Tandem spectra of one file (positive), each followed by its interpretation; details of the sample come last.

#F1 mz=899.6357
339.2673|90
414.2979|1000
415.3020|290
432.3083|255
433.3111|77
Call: Composition C52H87N2O10+; not identified further. This scan alone may not settle the call. (p = 0.98). RT 5.0 min.
Possible structures for C26H43NO5 [2M+H]+ (probability): glycodeoxycholic acid, CC(CCC(=O)NCC(=O)O)C1CCC2C3CCC4CC(O)CCC4(C)C3CC(O)C12C, p=0.30; Glycoursodeoxycholic acid, CC(CCC(=O)NCC(=O)O)C1CCC2C3C(O)CC4CC(O)CCC4(C)C3CCC12C, p=0.26; Glycohyodeoxycholic acid, CC(CCC(=O)NCC(=O)O)C1CCC2C3CC(O)C4CC(O)CCC4(C)C3CCC12C, p=0.04; something else, p=0.40

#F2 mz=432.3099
121.1028|353
133.1039|324
147.1169|673 <C11H15+>
149.1324|533 <C11H17+>
158.0821|441 <C7H12NO3+>
159.1181|530 <C12H15+>
161.1319|433 <C12H17+>
175.1485|349 <C13H19+>
177.1254|316
199.1437|337
201.1648|938 <C15H21+>
213.1642|766 <C16H21+>
215.1797|608 <C16H23+>
227.1803|320 <C17H23+>
321.2501|782
339.2635|1000
340.2697|317
414.2990|564 <C26H40NO3+ (H2O lost)>
Call: Composition C26H42NO4+; not identified further. Possibly formed in the source. (p = 1.00). RT 5.1 min.

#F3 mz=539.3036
104.1016|236
109.0983|169
119.0862|228 <C9H11+>
145.1030|174 <C8H17S+>
146.9832|196
159.1179|180 <C12H15+>
173.1342|192
184.0715|201
185.1285|232
189.1595|330
203.1805|173 <C15H23+>
231.1430|223 <C12H23O2S+>
335.2639|166 <C18H39O3S+>
441.3300|1000 <C27H46NaO3+ (H2O4S lost)>
442.3349|246
459.3430|732 <C27H48NaO4+ (SO3 lost)>
460.3377|169
481.2332|813
Call: Ion C27H48NaO7S+, likely [M+Na]+ of C27H48O7S; structure open. This scan alone may not settle the call. (p = 0.84). RT 5.5 min.

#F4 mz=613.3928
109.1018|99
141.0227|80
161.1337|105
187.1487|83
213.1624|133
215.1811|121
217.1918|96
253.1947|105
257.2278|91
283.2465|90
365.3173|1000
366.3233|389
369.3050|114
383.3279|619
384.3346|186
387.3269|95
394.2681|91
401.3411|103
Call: Tentative composition C33H57O10+. Much of the strong signal is not assigned to this ion. RT 5.1 min.

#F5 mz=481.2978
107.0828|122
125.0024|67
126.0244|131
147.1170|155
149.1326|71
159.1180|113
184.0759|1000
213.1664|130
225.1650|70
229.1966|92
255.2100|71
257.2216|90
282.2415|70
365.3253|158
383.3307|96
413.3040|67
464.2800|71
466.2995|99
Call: Small ions: 149.1326 C11H17+, 147.1170 C11H15+. RT 5.4 min.

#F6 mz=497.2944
126.0219|432
135.1161|114 <C10H15+>
147.1174|107 <C11H15+>
149.1324|112 <C11H17+>
161.1342|179
175.1498|100
177.1264|114 <C12H17O+>
201.1671|232 <C12H25S+>
208.0626|251
211.1486|189 <C16H19+>
215.1798|234 <C16H23+>
229.1588|202 <C16H21O+>
229.1930|117 <C17H25+>
231.1722|102 <C16H23O+>
243.1732|147 <C17H23O+>
321.2566|265 <C24H33+>
339.2686|566
464.2797|1000
Call: Ion C27H45O6S+, likely [M+H-2H2O]+ of C27H48O8S; structure open. This scan alone may not settle the call. (p = 0.77). RT 4.9 min.

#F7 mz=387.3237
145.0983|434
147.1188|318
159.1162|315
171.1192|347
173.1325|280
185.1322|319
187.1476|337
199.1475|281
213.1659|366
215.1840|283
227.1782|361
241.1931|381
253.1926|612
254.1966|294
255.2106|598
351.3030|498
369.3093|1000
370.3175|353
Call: Ion C26H43O2+, likely [M+H-2H2O]+ of C26H46O4; structure open. RT 5.6 min.

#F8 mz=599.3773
95.0865|104 <C7H11+>
145.0979|85
159.1182|129 <C12H15+>
161.1307|113
173.1368|98
215.1728|107
227.1760|176
243.2104|99 <C18H27+>
253.1955|267 <C19H25+>
254.1914|143
261.2193|114 <C18H29O+>
295.2317|129
351.3018|374
369.3120|1000 <C26H41O+>
370.3170|374
387.3029|234 <C29H39+>
387.3275|259 <C26H43O2+>
388.3281|116
Call: Ion C32H55O10+, likely [M+H]+ of C32H54O10; structure open. This scan alone may not settle the call. (p = 0.89). RT 5.1 min.

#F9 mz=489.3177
413.3023|56
414.3085|51
427.3160|748 <C26H44NaO3+ (CH2O3 lost)>
428.3181|170
443.3089|147 <C26H44NaO4+ (CH2O2 lost)>
444.3205|41
445.3219|124
446.3299|53
471.3074|1000 <C27H44NaO5+ (H2O lost)>
472.3100|337
473.3099|54
489.3187|877 <precursor>
Call: Ion C27H46NaO6+, likely [M+Na]+ of C27H46O6; structure open. (p = 0.98). RT 5.2 min.
Possible structures for C27H46O6 [M+Na]+ (probability): CC(CCC(O)C(C)C(=O)O)C1CCC2C3C(O)CC4CC(O)CCC4(C)C3CC(O)C12C, p=0.07; CC(CCCC(C)(O)C(=O)O)C1CCC2C3C(O)CC4CC(O)CCC4(C)C3CC(O)C12C, p=0.05; something else, p=0.88

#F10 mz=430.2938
133.1029|222
157.1034|241
158.0803|443 <C7H12NO3+>
159.1166|330 <C12H15+>
183.1177|317 <C14H15+>
199.1450|597
209.1345|513 <C16H17+>
211.1497|228 <C16H19+>
213.1621|415 <C16H21+>
225.1628|310 <C17H21+>
227.1437|571 <C16H19O+>
227.1792|264 <C17H23+>
241.1725|195
319.2390|499 <C24H31+>
337.2469|653
338.2486|193
412.2781|511
430.2909|1000 <precursor>
Call: Composition C26H40NO4+; not identified further. (p = 1.00). RT 4.6 min.

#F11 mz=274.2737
102.0882|45
105.0696|28
106.0858|71 <C4H12NO2+>
107.0856|23 <C8H11+>
116.0026|23
121.1003|27 <C9H13+>
131.0891|22
151.1473|25
153.0931|20
160.1348|28 <C8H18NO2+>
176.1409|22
195.1425|31
199.9874|21
212.2338|31
242.0054|18
256.2625|209 <C16H34NO+ (H2O lost)>
257.2578|36
274.2724|1000 <precursor>
Call: Ion C16H36NO2+, likely [M+H]+ of C16H35NO2; structure open. (p = 0.83). RT 4.8 min.
Possible structures (probability): Lauryldiethanolamine, CCCCCCCCCCCCN(CCO)CCO as [M+H]+, p=0.21; Palmitic acid, CCCCCCCCCCCCCCCC(=O)O as [M+NH4]+, p=0.10; something else, p=0.69

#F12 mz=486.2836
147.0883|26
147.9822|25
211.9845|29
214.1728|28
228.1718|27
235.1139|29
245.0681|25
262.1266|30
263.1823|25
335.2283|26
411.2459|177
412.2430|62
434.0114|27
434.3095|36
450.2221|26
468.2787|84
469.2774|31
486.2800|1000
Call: Tentative composition C26H41NNaO6+. This scan alone may not settle the call. RT 4.5 min.

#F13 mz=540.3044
104.1087|290
119.0886|155
121.1012|124 <C9H13+>
135.1189|133
146.9836|336 <C4H4O4P+>
150.0064|86
177.1687|92
184.0714|1000
185.1289|86
189.1624|110
441.3268|388
442.3429|205
459.3334|207
460.3535|105
481.1590|115
481.2322|806 <C23H39NaO7P+ (C3H9N lost)>
482.2171|176
538.2607|93
Call: Composition C26H48NNaO7P+; not identified further. This scan alone may not settle the call. (p = 0.97). RT 5.5 min.

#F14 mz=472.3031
98.0177|21
145.1028|15 <C11H13+>
164.1546|13
201.1621|20
339.2689|15
381.3059|11
397.2672|30
414.2703|11
414.3046|13
415.2917|12
416.2948|15
452.2508|12
454.2924|104 <C26H41NNaO4+ (H2O lost)>
455.2982|17
456.3032|11
470.2121|13
470.2910|41
472.3024|1000 <precursor>
Call: [M+Na]+ of C26H43NO5; probably Glycoursodeoxycholic acid, CC(CCC(=O)NCC(=O)O)C1CCC2C3C(O)CC4CC(O)CCC4(C)C3CCC12C or a near isomer. (p = 0.89). RT 5.1 min.
Possible structures for C26H43NO5 [M+Na]+ (probability): glycodeoxycholic acid, CC(CCC(=O)NCC(=O)O)C1CCC2C3CCC4CC(O)CCC4(C)C3CC(O)C12C, p=0.30; Glycohyodeoxycholic acid, CC(CCC(=O)NCC(=O)O)C1CCC2C3CC(O)C4CC(O)CCC4(C)C3CCC12C, p=0.11; Glycoursodeoxycholic acid, CC(CCC(=O)NCC(=O)O)C1CCC2C3C(O)CC4CC(O)CCC4(C)C3CCC12C, p=0.07; something else, p=0.52

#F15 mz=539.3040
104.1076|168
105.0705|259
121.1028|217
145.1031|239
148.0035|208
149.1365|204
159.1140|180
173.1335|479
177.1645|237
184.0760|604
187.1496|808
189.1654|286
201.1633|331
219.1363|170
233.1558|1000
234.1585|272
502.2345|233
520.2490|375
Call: Small ions: 105.0705 C8H9+, 104.1076 C5H14NO+. Possible markers: 104.1076 (choline). RT 5.0 min.

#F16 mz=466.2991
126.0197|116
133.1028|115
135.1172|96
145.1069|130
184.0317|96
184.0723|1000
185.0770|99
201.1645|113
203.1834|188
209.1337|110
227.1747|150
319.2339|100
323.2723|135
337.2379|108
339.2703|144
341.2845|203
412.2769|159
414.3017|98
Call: Small ions: 135.1172 C10H15+. RT 5.4 min.

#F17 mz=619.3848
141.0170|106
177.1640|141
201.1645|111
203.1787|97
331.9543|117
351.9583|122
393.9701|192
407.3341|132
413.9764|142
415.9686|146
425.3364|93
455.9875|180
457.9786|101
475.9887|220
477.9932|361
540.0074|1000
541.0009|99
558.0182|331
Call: Composition C35H55O9+; not identified further. This scan alone may not settle the call. Much of the strong signal is not assigned to this ion. RT 5.5 min.

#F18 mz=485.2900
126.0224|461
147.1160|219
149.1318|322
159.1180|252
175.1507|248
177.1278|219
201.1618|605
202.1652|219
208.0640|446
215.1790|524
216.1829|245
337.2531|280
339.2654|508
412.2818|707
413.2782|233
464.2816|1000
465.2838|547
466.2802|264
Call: Mass differences fit HF to 465.2838. RT 4.6 min.

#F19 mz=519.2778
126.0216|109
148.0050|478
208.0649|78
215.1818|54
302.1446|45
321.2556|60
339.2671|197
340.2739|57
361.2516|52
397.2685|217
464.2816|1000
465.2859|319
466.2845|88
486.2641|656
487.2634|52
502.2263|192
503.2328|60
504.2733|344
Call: Tentative composition C27H44NaO6S+. Another ion of the same compound would help confirm this. Much of the strong signal is not assigned to this ion. RT 4.7 min.

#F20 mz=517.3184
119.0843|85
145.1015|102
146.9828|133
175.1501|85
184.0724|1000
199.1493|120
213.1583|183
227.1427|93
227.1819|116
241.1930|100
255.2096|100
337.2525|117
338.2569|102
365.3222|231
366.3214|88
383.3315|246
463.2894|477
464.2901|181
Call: Mass differences fit 3 H2O to 463.2894, C6H12O6 to 337.2525. Small ions: 145.1015 C11H13+. RT 5.5 min.

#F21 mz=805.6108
411.2460|124
412.2619|100
414.0824|51
414.2124|75
414.2948|1000
415.3019|229
416.2988|137
432.3033|170
433.3097|47
472.2978|101
489.3103|44 <C29H42N2NaO3+>
494.2835|77 <C28H41NNaO5+>
Call: Tentative composition C48H82N2NaO6+. (p = 0.62). RT 5.2 min.
Possible structures for C24H41NO3 [2M+Na]+ (probability): CCCCCC1OCC2(COC(=O)NC3CCCCC3)C(C)C=C(C)C1C2C, p=0.14; something else, p=0.86

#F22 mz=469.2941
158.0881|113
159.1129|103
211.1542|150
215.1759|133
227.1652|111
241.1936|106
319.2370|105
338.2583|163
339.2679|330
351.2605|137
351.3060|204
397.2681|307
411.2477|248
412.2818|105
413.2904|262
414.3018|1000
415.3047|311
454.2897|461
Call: Tentative composition C27H42NaO5+. Another ion of the same compound would help confirm this. Much of the strong signal is not assigned to this ion. RT 5.2 min.

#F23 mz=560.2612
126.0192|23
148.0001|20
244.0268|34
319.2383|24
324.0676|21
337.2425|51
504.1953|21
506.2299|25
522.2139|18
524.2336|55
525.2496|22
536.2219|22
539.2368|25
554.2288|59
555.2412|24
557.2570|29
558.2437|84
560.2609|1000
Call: Mass differences fit 3 H2O to 506.2299. Small ions: 126.0192 C5H4NO3+. RT 4.4 min.

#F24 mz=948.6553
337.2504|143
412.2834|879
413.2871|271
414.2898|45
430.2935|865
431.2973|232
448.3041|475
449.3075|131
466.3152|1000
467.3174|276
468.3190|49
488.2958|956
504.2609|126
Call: Tentative composition C52H90N3O12+. Another ion of the same compound would help confirm this. (p = 0.77). RT 4.6 min.

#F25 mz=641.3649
175.1501|16
177.1642|46 <C13H21+>
178.1675|31
198.9926|18
199.0224|98
217.0320|48 <C6H10NaO7+>
439.3545|20
465.3327|379 <C29H46NaO3+>
466.3326|82
483.3396|27 <C29H48NaO4+>
641.3656|1000 <precursor>
Call: Ion C35H54NaO9+, likely [M+Na]+ of C35H54O9; structure open. (p = 0.86). RT 5.6 min.
Possible structures for C35H54O9 [M+Na]+ (probability): CC1(C)CCC2C(=O)CC3(C)C(=CCC4C5(C)CCC(OC6OC(C(=O)O)C(O)C(O)C6O)C(C)(CO)C5CCC43C)C2C1, p=0.21; CC1(C)CCC2(O)C(=O)CC3(C)C(=CCC4C5(C)CCC(OC6OC(C(=O)O)C(O)C(O)C6O)C(C)(C)C5CCC43C)C2C1, p=0.14; something else, p=0.65

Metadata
Source given for the study: animalia
Acquired on: maXis
Preparation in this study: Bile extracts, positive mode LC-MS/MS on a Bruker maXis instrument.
Material: bile
Method: positive mode LC-MS/MS, maXis
Dataset: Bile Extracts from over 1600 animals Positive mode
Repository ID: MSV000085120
